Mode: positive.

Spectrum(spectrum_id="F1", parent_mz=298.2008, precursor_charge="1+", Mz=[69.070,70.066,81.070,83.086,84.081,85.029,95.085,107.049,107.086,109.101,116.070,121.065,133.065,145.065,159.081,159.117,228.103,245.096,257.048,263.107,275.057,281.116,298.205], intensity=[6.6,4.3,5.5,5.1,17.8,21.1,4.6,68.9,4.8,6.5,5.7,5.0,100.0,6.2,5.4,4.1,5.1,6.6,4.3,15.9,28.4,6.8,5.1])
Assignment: Ion formula probably C16H28NO4+. This ion alone may not settle the call. Retention 216 s.

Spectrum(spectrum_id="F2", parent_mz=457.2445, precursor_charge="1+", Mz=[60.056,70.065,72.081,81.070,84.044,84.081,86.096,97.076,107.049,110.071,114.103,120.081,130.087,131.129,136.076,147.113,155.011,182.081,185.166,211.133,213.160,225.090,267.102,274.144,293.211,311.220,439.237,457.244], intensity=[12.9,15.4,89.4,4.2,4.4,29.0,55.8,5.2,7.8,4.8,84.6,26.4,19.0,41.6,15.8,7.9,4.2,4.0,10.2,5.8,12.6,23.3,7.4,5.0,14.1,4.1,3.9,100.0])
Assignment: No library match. Tentative formulas, best first: C24H33N4O5+, score 0.60. The first would be C24H32N4O5 as [M+H]+. Fragments with one fitting formula: 131.129 C5H15N4+, 86.096 C5H12N+, 72.081 C4H10N+. Retention 216 s.

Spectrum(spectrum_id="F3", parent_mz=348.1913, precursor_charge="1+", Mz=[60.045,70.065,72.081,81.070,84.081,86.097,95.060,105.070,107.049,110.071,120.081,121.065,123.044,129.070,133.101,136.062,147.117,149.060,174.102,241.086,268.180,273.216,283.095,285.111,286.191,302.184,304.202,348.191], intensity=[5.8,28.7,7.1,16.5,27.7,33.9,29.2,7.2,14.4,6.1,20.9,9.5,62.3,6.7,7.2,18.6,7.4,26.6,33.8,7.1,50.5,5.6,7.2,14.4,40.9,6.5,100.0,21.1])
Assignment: Ion formula probably C18H26N3O4+. Retention 199 s.

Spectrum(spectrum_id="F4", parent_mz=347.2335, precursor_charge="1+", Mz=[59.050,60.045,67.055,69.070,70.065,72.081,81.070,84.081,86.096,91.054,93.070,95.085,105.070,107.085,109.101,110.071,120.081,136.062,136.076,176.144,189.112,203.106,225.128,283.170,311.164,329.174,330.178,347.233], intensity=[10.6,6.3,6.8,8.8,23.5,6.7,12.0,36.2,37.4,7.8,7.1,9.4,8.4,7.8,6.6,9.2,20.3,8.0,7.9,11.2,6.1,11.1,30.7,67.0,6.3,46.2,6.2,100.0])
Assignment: Ion formula probably C20H31N2O3+. Likely class: Carboxylic acids and derivatives. A better scan would help confirm this. Retention 202 s.

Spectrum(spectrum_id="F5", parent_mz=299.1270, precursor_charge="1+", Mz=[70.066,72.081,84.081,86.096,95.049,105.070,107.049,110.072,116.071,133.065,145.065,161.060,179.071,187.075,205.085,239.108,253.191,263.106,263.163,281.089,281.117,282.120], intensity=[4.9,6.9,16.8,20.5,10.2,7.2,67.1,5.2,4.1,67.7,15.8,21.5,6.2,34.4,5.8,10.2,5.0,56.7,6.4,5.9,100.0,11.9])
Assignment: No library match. Tentative formulas, best first: C13H20ClN4O2+, score 0.14. Neutral losses: H2O to 281.117, 2 H2O to 263.106. Fragments with one fitting formula: 107.049 C7H7O+, 86.096 C5H12N+, 84.081 C5H10N+. Retention 198 s.

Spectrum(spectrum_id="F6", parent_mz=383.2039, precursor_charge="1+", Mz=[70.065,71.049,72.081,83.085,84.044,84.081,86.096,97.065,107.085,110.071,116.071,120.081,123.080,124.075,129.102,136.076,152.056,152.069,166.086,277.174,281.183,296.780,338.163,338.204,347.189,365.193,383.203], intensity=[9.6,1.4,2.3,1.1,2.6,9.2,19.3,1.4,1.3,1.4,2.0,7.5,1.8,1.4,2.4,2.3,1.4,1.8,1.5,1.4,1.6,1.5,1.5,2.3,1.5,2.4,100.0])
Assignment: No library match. Tentative formulas, best first: C16H27N6O5+, score 0.11. Neutral losses: H2O to 365.193. Fragments with one fitting formula: 86.096 C5H12N+, 84.081 C5H10N+, 70.065 C4H8N+. Retention 198 s.

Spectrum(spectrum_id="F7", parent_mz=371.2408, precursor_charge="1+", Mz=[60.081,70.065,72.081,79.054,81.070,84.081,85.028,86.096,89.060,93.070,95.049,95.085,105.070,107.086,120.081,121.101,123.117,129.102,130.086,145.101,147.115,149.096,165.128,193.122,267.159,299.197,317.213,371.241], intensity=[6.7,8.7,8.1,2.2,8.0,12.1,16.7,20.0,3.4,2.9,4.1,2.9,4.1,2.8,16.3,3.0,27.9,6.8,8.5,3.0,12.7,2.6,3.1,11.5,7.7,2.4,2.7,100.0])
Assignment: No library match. No formula scored well. Fragments with one fitting formula: 123.117 C9H15+, 86.096 C5H12N+, 85.028 C4H5O2+. Retention 212 s.

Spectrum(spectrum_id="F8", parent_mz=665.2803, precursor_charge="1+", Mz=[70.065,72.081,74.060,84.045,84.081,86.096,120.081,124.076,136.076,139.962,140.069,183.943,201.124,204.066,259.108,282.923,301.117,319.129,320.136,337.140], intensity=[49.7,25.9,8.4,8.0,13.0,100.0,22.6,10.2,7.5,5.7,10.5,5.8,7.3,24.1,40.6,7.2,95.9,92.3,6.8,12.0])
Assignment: Ion formula probably C34H41N4O10+. Retention 210 s.

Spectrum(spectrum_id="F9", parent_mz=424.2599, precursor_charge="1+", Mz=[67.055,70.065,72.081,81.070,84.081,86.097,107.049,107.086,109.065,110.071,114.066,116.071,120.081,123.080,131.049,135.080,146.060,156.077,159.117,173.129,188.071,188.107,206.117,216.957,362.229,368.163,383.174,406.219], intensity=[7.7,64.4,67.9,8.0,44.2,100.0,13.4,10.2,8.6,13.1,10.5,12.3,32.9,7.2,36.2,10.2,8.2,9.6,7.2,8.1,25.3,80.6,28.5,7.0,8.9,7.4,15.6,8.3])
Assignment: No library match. Tentative formulas, best first: C25H34N3O3+, score 0.13. Fragments with one fitting formula: 86.097 C5H12N+, 72.081 C4H10N+, 70.065 C4H8N+. Retention 211 s.

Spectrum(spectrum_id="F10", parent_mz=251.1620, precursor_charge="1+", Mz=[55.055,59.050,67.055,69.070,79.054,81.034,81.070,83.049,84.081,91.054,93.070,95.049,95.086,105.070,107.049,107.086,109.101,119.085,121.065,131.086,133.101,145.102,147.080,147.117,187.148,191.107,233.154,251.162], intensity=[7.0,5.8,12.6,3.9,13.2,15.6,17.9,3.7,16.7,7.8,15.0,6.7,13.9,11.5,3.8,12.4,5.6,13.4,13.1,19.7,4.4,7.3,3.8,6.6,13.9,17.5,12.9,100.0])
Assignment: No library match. No formula scored well. Fragments with one fitting formula: 95.086 C7H11+, 84.081 C5H10N+, 81.070 C6H9+. Retention 217 s.

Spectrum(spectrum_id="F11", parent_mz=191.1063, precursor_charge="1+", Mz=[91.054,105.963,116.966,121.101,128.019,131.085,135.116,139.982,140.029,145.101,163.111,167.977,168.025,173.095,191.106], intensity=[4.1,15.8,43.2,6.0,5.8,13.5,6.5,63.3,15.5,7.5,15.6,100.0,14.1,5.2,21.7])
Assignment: Ion formula C12H15O2+; adduct and structure open. A better scan would help confirm this. Some main peaks are unassigned, so the spectrum may be mixed. Retention 213 s.

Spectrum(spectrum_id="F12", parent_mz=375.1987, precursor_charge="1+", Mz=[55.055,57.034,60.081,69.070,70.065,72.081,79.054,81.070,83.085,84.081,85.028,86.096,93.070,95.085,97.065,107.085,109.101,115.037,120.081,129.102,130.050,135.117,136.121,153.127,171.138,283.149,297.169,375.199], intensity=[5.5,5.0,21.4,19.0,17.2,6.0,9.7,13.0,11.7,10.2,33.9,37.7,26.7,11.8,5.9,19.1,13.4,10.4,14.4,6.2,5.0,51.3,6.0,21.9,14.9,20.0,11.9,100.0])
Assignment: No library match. No formula scored well. Fragments with one fitting formula: 135.117 C10H15+, 86.096 C5H12N+, 85.028 C4H5O2+. Retention 206 s.

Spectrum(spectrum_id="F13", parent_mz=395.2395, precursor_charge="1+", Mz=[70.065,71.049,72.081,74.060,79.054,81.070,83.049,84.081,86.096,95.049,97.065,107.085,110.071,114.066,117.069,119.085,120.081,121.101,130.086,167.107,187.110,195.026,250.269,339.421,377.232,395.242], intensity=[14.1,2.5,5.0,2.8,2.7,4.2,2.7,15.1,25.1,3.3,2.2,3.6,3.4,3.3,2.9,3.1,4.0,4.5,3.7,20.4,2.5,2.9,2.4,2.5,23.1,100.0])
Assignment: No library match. No formula scored well. Fragments with one fitting formula: 86.096 C5H12N+, 84.081 C5H10N+, 70.065 C4H8N+. Retention 214 s.

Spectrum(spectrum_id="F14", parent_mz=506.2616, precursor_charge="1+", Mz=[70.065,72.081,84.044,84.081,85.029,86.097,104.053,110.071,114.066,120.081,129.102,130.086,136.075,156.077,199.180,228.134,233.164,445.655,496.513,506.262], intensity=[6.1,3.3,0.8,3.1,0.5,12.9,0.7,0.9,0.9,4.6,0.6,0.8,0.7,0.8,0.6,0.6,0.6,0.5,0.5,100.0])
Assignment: Tentatively CC(=O)NCCCCN(CCCNC(=O)CCc1ccc(O)cc1)C(=O)CCc1ccc(O)cc1 (C27H37N3O5, [M+Na]+). This ion alone may not settle the call. Retention 205 s.

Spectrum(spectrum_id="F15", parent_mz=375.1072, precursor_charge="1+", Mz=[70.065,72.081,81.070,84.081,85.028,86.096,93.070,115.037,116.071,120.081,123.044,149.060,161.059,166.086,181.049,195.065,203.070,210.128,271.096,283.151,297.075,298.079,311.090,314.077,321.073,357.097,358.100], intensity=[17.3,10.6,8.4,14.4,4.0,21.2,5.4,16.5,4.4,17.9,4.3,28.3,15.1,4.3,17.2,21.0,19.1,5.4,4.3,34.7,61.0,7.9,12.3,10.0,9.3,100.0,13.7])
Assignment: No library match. No formula scored well. Neutral losses: H2O to 357.097. Fragments with one fitting formula: 120.081 C8H10N+, 86.096 C5H12N+, 70.065 C4H8N+. Retention 205 s.

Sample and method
Organism or sample type: Mus musculus
Mass spectrometer: Q Exactive
Preparation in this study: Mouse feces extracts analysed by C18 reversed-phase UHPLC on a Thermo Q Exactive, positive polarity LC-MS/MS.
Material: feces
Genotype: wild type
Medium: normal chow diet
Dataset: SEED - Fpr1
Tags: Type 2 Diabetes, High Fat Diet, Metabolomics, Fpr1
